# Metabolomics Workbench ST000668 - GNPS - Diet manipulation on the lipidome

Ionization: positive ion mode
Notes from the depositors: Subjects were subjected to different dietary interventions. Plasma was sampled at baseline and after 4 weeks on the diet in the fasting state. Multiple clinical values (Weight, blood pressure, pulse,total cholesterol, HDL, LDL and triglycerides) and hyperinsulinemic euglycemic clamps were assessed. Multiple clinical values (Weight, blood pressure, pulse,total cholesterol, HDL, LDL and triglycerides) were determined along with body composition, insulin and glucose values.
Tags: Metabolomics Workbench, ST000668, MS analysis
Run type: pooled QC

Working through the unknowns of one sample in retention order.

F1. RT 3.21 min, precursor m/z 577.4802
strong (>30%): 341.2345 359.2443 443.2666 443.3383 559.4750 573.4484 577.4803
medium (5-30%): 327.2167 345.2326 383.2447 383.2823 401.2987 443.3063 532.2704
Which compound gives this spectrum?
Tentative composition C36H65O5+. Another ion of the same compound would help confirm this. Some main peaks are unassigned, so the spectrum may be mixed.

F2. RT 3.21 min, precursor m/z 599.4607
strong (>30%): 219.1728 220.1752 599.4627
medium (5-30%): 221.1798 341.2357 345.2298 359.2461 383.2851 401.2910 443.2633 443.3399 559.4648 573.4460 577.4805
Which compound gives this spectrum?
Tentative composition C36H64NaO5+. Another ion of the same compound would help confirm this.

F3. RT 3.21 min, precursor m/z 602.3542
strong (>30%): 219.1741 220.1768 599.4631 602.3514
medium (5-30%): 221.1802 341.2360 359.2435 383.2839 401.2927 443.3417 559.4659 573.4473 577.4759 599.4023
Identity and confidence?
Ion formula C34H49N3NaO5+; adduct and structure open. This scan alone may not settle the call. Some main peaks are unassigned, so the spectrum may be mixed.

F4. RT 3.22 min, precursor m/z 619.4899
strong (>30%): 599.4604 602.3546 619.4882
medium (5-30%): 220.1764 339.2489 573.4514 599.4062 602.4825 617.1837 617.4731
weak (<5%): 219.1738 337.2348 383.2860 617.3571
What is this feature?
Tentative composition C36H68NaO6+. Another ion of the same compound would help confirm this.

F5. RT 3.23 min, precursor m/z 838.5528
strong (>30%): 351.3060 [C26H39+] 667.5156 838.5518 [C46H81NO10P+ (precursor)]
medium (5-30%): 184.0725 [C5H15NO4P+] 327.2200 341.2345 345.2300 443.2667 607.4919 [C37H67O6+] 619.4882 678.4651 [C35H69NO9P+] 700.4504 [C37H67NO9P+] 802.5347 [C46H77NO8P+] 820.5486 [C46H79NO9P+]
What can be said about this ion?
Tentative composition C46H81NO10P+. This scan alone may not settle the call.

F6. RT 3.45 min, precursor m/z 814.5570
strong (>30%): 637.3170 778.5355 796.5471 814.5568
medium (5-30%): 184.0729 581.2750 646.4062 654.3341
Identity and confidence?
Tentative composition C44H81NO10P+. This scan alone may not settle the call.

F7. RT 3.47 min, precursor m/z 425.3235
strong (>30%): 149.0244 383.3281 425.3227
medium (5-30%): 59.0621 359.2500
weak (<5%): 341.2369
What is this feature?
Tentative composition C23H46NaO5+. Another ion of the same compound would help confirm this.

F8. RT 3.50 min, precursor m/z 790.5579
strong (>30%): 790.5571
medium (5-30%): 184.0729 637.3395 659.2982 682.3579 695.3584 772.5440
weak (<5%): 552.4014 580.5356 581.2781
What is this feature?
Tentative composition C42H81NO10P+. This scan alone may not settle the call.
